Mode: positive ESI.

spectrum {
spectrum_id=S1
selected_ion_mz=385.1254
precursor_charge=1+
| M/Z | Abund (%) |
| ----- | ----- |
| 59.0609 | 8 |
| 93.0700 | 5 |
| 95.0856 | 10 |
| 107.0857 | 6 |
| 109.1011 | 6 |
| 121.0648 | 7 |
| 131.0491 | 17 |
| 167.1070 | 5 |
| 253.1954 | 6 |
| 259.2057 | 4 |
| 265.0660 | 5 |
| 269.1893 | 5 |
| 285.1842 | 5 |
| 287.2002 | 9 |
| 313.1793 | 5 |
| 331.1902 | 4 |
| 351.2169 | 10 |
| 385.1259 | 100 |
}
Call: Best ion formula, uncertain: C19H22NaO7+. It comes off at 241 s.
Assigned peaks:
  385.1259: C19H22NaO7+ (precursor)
  167.1070: C10H15O2+
  131.0491: C9H7O+
  121.0648: C8H9O+
  109.1011: C8H13+
  107.0857: C8H11+
  95.0856: C7H11+
  93.0700: C7H9+

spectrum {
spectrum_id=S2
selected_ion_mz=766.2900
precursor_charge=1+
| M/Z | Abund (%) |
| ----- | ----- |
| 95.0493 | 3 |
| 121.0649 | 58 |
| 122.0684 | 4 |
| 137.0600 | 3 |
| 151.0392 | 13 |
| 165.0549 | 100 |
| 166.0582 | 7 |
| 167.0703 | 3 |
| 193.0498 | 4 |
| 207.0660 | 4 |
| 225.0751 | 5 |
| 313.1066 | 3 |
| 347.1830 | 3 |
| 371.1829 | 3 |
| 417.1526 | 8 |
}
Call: Likely formula C36H44O17 ([M+NH4]+, ion C36H48NO17+). It comes off at 235 s.
Assigned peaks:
  417.1526: C22H25O8+
  225.0751: C11H13O5+
  193.0498: C10H9O4+
  165.0549: C9H9O3+
  151.0392: C8H7O3+
  121.0649: C8H9O+

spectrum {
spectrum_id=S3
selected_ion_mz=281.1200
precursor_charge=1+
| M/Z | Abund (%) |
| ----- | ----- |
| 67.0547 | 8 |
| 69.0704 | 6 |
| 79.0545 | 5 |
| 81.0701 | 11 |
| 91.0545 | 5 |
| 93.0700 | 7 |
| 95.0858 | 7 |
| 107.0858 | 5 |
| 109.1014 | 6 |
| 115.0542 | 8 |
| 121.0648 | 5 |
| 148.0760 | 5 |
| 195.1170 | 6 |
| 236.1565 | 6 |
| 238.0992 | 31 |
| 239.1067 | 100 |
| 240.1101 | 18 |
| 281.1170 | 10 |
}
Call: Small ions: 115.0542 C9H7+, 109.1014 C8H13+, 95.0858 C7H11+, 93.0700 C7H9+, 81.0701 C6H9+, 79.0545 C6H7+, 69.0704 C5H9+, 67.0547 C5H7+. No confident formula. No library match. It comes off at 237 s.

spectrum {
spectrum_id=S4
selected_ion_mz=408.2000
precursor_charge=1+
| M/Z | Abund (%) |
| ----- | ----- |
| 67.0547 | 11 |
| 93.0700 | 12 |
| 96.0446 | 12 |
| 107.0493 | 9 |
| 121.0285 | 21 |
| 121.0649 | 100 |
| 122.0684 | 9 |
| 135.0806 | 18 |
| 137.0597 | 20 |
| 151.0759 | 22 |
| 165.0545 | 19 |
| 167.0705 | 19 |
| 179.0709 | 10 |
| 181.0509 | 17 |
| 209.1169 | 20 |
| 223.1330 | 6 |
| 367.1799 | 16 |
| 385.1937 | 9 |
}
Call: Small ions: 93.0700 C7H9+, 67.0547 C5H7+. Formula candidates: C19H31NNaO7+ (score 0.09, explains 87%). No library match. It comes off at 232 s.

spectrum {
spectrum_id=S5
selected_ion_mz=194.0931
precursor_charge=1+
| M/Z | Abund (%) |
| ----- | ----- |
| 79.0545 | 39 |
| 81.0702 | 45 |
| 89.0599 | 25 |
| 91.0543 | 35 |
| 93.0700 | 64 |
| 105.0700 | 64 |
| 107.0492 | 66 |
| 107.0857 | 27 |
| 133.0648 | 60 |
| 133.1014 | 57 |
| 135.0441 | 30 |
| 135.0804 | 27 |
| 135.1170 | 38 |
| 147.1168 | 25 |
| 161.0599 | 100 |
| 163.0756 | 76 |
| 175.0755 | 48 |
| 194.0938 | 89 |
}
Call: Small ions: 133.1014 C10H13+, 105.0700 C8H9+, 93.0700 C7H9+, 91.0543 C7H7+, 89.0599 C4H9O2+, 81.0702 C6H9+, 79.0545 C6H7+. Often a marker: 91.0543 (benzyl or tropylium), 89.0599 (polyethylene glycol unit); isomers are possible. No confident formula. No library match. It comes off at 237 s.

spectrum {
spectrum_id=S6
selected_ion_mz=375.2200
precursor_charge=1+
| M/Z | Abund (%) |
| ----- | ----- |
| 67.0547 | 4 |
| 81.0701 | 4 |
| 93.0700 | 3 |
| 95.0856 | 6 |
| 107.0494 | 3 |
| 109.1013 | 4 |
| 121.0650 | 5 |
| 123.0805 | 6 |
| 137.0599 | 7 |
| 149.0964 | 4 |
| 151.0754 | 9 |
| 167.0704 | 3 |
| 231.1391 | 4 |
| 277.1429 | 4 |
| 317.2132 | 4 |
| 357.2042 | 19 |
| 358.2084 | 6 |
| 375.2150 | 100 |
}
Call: Small ions: 149.0964 C10H13O+, 109.1013 C8H13+, 107.0494 C7H7O+, 95.0856 C7H11+, 93.0700 C7H9+, 81.0701 C6H9+, 67.0547 C5H7+. No confident formula. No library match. It comes off at 235 s.

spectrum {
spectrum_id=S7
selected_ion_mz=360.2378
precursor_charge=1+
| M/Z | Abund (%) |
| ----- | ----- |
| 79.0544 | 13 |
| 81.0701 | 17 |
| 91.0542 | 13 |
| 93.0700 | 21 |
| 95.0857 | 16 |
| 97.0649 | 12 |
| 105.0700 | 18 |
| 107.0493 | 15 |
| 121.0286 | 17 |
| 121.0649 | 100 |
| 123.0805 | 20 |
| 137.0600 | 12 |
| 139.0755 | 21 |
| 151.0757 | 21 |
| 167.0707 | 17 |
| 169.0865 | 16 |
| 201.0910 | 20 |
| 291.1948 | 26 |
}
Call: Likely formula C18H30O6 ([M+NH4]+, ion C18H34NO6+). It comes off at 239 s.
Assigned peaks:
  169.0865: C9H13O3+
  167.0707: C9H11O3+
  151.0757: C9H11O2+
  139.0755: C8H11O2+
  137.0600: C8H9O2+
  123.0805: C8H11O+
  121.0649: C8H9O+
  121.0286: C7H5O2+
  107.0493: C7H7O+
  105.0700: C8H9+
  97.0649: C6H9O+
  95.0857: C7H11+
  93.0700: C7H9+
  91.0542: C7H7+
  81.0701: C6H9+
  79.0544: C6H7+

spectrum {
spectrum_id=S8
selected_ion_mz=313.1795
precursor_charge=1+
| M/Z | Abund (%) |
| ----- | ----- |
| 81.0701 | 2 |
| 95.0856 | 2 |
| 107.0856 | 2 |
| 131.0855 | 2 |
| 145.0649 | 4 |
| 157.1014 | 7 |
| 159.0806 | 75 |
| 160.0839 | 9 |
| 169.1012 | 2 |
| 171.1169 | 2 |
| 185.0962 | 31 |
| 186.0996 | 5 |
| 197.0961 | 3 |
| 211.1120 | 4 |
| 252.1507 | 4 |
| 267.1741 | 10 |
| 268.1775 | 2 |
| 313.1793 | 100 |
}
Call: Likely formula C20H24O3 ([M+H]+, ion C20H25O3+). It comes off at 239 s.
Ranked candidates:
  C=C(C)c1ccc2c(c1)C(=O)CC1C(C)(C(=O)O)CCCC21C as [M+H]+ (in silico) 0.09
  15-Hydroxy-7-oxodehydroabietic acid, CC(C)(O)c1ccc2c(c1)C(=O)CC1C(C)(C(=O)O)CCCC21C as [M+H-H2O]+ 0.08
  something else 0.83
Assigned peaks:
  313.1793: C20H25O3+ (precursor)
  267.1741: C19H23O+
  211.1120: C15H15O+
  197.0961: C14H13O+
  185.0962: C13H13O+
  159.0806: C11H11O+
  157.1014: C12H13+
  145.0649: C10H9O+

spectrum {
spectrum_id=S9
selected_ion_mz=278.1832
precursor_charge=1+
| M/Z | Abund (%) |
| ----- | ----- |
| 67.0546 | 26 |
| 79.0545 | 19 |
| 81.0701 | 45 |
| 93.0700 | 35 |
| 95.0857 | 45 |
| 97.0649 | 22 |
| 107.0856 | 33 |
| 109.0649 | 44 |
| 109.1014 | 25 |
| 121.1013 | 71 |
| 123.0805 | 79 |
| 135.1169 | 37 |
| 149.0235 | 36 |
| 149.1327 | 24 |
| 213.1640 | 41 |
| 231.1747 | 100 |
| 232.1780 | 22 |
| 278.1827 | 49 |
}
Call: Likely formula C17H24O3 ([M+H]+, ion C17H25O3+). What was isolated is the M+1 isotope of that ion. It comes off at 240 s.

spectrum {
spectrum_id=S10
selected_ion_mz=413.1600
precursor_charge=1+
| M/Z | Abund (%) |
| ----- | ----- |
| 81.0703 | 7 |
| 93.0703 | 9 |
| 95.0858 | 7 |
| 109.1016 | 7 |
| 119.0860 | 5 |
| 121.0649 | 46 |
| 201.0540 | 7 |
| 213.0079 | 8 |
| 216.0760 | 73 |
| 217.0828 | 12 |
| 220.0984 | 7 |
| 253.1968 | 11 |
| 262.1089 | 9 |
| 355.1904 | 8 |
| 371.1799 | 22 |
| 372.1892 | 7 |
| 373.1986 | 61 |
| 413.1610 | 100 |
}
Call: Small ions: 119.0860 C9H11+, 109.1016 C8H13+, 95.0858 C7H11+, 93.0703 C7H9+, 81.0703 C6H9+. No confident formula. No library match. It comes off at 240 s.

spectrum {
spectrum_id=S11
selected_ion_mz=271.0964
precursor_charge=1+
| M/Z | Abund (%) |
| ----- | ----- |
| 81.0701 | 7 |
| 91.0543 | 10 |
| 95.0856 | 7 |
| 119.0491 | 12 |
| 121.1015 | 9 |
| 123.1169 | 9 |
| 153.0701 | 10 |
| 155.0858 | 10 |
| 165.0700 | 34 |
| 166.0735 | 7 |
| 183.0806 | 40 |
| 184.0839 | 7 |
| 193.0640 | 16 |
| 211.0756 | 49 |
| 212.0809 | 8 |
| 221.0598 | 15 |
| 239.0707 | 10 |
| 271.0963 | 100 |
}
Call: [M+H]+ of C16H14O4; a weak lead is COc1cc(C=Cc2ccc(O)c(C=O)c2)ccc1O or something close to it. It comes off at 235 s.
Ranked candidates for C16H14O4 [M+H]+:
  COc1cc(C=Cc2ccc(O)c(C=O)c2)ccc1O 0.12
  COc1cc(C=Cc2ccc(O)cc2)cc(C=O)c1O (in silico) 0.05
  something else 0.83
Assigned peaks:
  271.0963: C16H15O4+ (precursor)
  239.0707: C15H11O3+
  221.0598: C15H9O2+
  211.0756: C14H11O2+
  193.0640: C14H9O+
  183.0806: C13H11O+
  165.0700: C13H9+
  155.0858: C12H11+
  153.0701: C12H9+
  119.0491: C8H7O+
  91.0543: C7H7+
  81.0701: C6H9+

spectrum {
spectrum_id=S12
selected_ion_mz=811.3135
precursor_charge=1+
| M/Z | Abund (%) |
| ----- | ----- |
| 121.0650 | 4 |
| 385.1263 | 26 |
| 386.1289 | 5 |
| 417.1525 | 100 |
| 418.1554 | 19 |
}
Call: Best ion formula, uncertain: C40H52NaO16+. It comes off at 238 s.
Assigned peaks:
  121.0650: C8H9O+

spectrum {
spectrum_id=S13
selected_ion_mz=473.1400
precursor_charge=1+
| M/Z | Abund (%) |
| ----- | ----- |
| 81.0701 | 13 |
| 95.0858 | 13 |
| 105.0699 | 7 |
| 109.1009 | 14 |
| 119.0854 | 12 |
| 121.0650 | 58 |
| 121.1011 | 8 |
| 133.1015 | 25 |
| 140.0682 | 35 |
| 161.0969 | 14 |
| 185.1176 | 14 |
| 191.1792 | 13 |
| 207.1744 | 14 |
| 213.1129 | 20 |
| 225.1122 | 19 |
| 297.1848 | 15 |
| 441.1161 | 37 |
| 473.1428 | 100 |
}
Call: Losses from the precursor: CH4O to 441.1161. Small ions: 133.1015 C10H13+, 121.1011 C9H13+, 119.0854 C9H11+, 109.1009 C8H13+, 105.0699 C8H9+, 95.0858 C7H11+, 81.0701 C6H9+. No confident formula. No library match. It comes off at 237 s.

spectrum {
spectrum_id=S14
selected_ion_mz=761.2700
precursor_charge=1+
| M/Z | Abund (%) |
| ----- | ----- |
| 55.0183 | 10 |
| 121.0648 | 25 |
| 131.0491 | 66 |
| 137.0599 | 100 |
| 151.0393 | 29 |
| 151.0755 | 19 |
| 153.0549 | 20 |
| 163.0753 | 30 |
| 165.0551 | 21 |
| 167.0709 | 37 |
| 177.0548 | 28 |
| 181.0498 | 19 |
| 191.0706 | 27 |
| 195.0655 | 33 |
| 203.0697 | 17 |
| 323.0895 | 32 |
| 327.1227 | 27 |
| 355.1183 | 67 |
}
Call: Small ions: 153.0549 C8H9O3+, 55.0183 C3H3O+. No confident formula. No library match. It comes off at 239 s.

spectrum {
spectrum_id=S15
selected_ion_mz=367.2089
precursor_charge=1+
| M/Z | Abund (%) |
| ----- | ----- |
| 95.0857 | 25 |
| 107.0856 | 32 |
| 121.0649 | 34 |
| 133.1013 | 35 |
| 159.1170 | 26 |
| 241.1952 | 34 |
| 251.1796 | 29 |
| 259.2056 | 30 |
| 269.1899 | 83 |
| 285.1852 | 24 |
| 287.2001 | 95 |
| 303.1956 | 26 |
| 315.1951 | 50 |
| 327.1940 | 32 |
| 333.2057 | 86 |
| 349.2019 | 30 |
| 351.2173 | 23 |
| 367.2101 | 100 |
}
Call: Best ion formula, uncertain: C20H31O6+. This scan alone may not settle the call. It comes off at 237 s.
Assigned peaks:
  367.2101: C20H31O6+ (precursor)
  349.2019: C20H29O5+
  303.1956: C19H27O3+
  287.2001: C19H27O2+
  285.1852: C19H25O2+
  269.1899: C19H25O+
  259.2056: C18H27O+
  251.1796: C19H23+
  241.1952: C18H25+
  159.1170: C12H15+
  133.1013: C10H13+
  121.0649: C8H9O+
  107.0856: C8H11+
  95.0857: C7H11+

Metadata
Acquired on: Q Exactive
Run details: run type: medium control; material: bedding
Title: ONR RatStudy
Tags: Sleep Deprivation
